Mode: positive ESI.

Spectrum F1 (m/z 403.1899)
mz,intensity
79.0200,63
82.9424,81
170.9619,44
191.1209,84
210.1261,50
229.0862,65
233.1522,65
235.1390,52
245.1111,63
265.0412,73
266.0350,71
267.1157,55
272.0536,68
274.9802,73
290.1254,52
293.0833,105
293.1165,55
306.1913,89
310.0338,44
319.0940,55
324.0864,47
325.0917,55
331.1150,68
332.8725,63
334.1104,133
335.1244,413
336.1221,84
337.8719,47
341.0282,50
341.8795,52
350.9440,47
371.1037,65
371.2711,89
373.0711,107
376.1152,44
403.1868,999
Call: Best ion formula, uncertain: C24H28NaO4+. This scan alone may not settle the call. Eluted at 563 s.

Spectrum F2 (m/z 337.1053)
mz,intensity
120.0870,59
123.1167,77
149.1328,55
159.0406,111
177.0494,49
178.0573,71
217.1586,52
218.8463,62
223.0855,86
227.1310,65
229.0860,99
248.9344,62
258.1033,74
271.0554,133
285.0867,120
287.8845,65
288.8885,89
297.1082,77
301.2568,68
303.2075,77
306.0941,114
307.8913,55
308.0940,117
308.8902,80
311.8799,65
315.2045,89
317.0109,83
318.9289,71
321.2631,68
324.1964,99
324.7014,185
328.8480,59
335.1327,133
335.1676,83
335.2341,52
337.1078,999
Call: Low-mass fragments fit 149.1328 C11H17+, 123.1167 C9H15+. Eluted at 564 s.

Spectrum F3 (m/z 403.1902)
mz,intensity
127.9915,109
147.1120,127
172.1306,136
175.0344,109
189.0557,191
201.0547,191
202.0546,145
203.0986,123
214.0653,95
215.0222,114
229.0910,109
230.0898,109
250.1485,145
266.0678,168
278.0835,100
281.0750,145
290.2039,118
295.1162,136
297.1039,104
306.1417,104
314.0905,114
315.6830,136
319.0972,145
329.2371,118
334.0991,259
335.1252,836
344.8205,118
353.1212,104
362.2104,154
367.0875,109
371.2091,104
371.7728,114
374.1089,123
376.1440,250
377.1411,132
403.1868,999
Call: Best ion formula, uncertain: C24H28NaO4+. This scan alone may not settle the call. Some main peaks are unassigned, so the spectrum may be mixed. Eluted at 565 s.

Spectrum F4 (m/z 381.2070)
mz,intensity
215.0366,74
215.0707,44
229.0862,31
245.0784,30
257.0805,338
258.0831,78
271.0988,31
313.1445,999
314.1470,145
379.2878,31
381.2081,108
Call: Ion C24H29O4+, likely [M+H]+ of C24H28O4; structure open. This scan alone may not settle the call. Eluted at 565 s.
Chance of each structure for C24H28O4 [M+H]+: 0.13 Ponfolin, C=CC(C)(C)Oc1c2c(c(C(C)(C)C=C)c3oc(=O)ccc13)OC(C)(C)C=C2; 0.87 not listed
Fragment ions: 215.0707 C13H11O3+; 257.0805 C15H13O4+; 313.1445 C19H21O4+ (C5H8 lost); 381.2081 C24H29O4+ precursor

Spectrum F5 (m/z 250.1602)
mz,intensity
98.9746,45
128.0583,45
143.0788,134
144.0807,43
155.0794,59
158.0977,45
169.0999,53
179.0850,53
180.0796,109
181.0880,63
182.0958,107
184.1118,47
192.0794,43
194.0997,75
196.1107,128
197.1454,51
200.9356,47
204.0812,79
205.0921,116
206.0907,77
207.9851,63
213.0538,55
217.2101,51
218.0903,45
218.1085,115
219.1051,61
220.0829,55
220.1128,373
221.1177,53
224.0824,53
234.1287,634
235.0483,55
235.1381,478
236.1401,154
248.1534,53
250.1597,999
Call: The ion is C18H20N+. This scan alone may not settle the call. Eluted at 565 s.

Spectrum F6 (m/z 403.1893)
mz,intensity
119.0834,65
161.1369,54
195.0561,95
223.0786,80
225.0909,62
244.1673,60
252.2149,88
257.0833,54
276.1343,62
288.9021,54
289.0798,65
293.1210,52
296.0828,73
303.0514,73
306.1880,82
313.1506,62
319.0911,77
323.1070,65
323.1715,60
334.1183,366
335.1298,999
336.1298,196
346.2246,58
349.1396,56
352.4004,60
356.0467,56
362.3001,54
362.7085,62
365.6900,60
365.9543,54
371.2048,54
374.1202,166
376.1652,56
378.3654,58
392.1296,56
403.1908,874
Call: Best ion formula, uncertain: C24H28NaO4+. Eluted at 566 s.

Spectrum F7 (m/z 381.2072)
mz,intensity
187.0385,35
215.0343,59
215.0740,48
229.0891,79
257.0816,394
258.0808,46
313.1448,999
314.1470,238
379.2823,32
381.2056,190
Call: Ion C24H29O4+, likely [M+H]+ of C24H28O4; structure open. This scan alone may not settle the call. Eluted at 566 s.
Chance of each structure for C24H28O4 [M+H]+: 0.13 Ponfolin, C=CC(C)(C)Oc1c2c(c(C(C)(C)C=C)c3oc(=O)ccc13)OC(C)(C)C=C2; 0.87 not listed
Fragment ions: 215.0343 C12H7O4+; 257.0816 C15H13O4+; 313.1448 C19H21O4+ (C5H8 lost); 381.2056 C24H29O4+ precursor

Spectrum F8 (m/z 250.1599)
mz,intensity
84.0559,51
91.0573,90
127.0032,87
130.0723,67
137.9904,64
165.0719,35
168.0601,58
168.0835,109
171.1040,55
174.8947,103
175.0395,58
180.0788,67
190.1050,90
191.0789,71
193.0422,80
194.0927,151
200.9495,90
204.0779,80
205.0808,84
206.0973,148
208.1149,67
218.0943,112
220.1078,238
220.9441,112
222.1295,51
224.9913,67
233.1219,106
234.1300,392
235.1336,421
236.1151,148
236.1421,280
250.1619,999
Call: Precursor loses C2H4 to 222.1295. Eluted at 567 s.

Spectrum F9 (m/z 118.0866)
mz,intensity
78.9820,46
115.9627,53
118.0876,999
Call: Best ion formula, uncertain: C5H12NO2+. Eluted at 567 s.

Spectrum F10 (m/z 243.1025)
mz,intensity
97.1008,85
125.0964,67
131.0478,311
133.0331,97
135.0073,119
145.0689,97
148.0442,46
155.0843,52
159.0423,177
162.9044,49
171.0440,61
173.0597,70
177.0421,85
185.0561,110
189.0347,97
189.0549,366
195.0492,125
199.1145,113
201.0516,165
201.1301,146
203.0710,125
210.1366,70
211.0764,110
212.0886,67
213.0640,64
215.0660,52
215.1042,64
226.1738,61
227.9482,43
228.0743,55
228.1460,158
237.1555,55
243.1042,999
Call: Precursor loses CH4O to 211.0764. Eluted at 571 s.

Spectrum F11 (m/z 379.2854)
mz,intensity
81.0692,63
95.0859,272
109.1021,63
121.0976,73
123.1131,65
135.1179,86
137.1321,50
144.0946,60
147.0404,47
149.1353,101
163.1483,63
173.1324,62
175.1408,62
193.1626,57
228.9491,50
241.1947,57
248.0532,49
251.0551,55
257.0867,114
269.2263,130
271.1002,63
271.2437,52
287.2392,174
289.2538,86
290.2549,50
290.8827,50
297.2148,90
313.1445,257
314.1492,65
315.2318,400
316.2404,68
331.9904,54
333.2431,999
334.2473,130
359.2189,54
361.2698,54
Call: Ion C23H39O4+, likely [M+H]+ of C23H38O4; structure open. Eluted at 572 s.
Fragment ions: 81.0692 C6H9+; 95.0859 C7H11+; 109.1021 C8H13+; 135.1179 C10H15+; 137.1321 C10H17+; 163.1483 C12H19+; 173.1324 C13H17+; 269.2263 C20H29+; 271.2437 C20H31+; 289.2538 C20H33O+ (C3H6O3 lost); 315.2318 C21H31O2+ (C2H8O2 lost); 333.2431 C21H33O3+ (C2H6O lost)

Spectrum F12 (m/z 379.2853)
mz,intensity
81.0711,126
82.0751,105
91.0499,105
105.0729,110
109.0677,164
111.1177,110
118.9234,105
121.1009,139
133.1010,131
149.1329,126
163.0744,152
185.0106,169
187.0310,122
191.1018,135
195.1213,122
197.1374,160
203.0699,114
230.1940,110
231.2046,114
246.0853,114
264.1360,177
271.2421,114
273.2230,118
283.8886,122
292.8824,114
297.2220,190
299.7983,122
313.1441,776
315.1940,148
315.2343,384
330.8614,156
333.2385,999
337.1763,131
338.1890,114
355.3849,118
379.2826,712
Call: Low-mass fragments fit 149.1329 C11H17+, 133.1010 C10H13+. Eluted at 573 s.

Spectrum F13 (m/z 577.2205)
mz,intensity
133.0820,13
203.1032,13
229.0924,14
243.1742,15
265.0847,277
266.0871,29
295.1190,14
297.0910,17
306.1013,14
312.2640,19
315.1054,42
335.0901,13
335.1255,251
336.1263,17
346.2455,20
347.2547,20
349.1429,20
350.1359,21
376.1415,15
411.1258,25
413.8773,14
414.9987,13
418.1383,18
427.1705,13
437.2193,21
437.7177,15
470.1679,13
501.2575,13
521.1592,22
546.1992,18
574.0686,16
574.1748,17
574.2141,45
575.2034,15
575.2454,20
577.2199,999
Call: Ion C34H34NaO7+, likely [M+Na]+ of C34H34O7; structure open. Likely class: Coumarins and derivatives. This scan alone may not settle the call. Eluted at 574 s.
Chance of each structure for C34H34O7 [M+Na]+: 0.11 C=CC(C)(C)c1c2c3c(c4ccc(=O)oc14)OC(C)(C=Cc1c(OC)ccc4ccc(=O)oc14)CC3CC(C)(C)O2; 0.06 C=CC(C)(C)c1c2c3c(c4ccc(=O)oc14)OC(C)(C=Cc1cc4ccc(=O)oc4cc1OC)CC3CC(C)(C)O2 (in silico); 0.83 not listed
Fragment ions: 243.1742 C17H23O+; 265.0847 C15H14NaO3+; 295.1190 C15H19O6+; 297.0910 C21H13O2+; 335.0901 C18H16NaO5+; 335.1255 C19H20NaO4+; 349.1429 C20H22NaO4+; 427.1705 C31H23O2+; 521.1592 C30H26NaO7+ (C4H8 lost); 577.2199 C34H34NaO7+ precursor

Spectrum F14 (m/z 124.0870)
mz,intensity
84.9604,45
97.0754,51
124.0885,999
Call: Ion C6H10N3+, likely [M+H]+ of C6H9N3; structure open. This scan alone may not settle the call. Eluted at 576 s.
Chance of each structure for C6H9N3 [M+H]+: 0.37 2-amino-4,6-dimethylpyrimidine, Cc1cc(C)nc(N)n1; 0.07 2,5-dimethylpyrimidin-4-amine, Cc1ncc(C)c(N)n1; 0.04 3,3'-Iminobispropanenitrile, N#CCCNCCC#N; 0.52 not listed
Fragment ions: 97.0754 C5H9N2+ (HCN lost); 124.0885 C6H10N3+ precursor

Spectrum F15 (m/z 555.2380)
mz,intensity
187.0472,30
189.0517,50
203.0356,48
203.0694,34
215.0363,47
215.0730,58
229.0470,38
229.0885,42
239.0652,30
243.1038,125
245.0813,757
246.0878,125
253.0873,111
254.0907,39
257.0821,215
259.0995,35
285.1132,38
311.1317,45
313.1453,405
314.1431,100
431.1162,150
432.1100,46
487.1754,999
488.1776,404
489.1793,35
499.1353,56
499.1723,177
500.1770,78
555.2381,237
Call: Best ion formula, uncertain: C34H35O7+. Another ion of the same compound would help confirm this. Eluted at 576 s.
Fragment ions: 245.0813 C14H13O4+; 253.0873 C16H13O3+; 257.0821 C15H13O4+; 487.1754 C29H27O7+ (C5H8 lost); 555.2381 C34H35O7+ precursor

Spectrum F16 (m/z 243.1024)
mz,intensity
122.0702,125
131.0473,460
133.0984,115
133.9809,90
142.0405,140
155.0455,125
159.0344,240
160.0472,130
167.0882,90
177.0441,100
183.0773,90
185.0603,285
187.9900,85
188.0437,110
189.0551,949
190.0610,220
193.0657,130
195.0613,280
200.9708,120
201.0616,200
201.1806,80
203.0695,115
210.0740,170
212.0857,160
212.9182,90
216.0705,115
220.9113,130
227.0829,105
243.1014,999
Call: Best ion formula, uncertain: C15H15O3+. Eluted at 578 s.

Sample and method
Species: Citrus sinensis
Acquired on: maXis 4G
Preparation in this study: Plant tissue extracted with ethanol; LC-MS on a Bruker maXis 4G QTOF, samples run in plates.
Strain: Hamlin
Genotype: rootstock: Swingle
Hlb disease rating: 3
Material: Roots
Data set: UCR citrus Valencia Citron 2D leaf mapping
